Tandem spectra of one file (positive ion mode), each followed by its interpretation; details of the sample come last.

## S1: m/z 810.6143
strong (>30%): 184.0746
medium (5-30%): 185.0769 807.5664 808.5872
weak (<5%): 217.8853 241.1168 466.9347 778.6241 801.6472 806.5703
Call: Tentative composition C46H85NO8P+. (p = 0.51). It comes off at 381 s.

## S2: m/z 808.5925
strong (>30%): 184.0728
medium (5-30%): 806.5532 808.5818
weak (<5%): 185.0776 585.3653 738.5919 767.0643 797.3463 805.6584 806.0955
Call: Tentative composition C44H84NNaO8P+. Another ion of the same compound would help confirm this. (p = 0.84). It comes off at 389 s.

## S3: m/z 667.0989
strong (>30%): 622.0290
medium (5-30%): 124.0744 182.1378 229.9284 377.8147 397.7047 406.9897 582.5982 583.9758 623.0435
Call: Not annotated. It comes off at 393 s.

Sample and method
Source: Homo sapiens
MS platform: maXis
Study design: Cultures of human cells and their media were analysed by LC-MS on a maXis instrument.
Preparation in this study: Extraction followed a lab SOP for saliva extraction; LC-MS/MS on a maXis instrument.
Method: maXis
Material: cell culture
Study: Human cell cultures
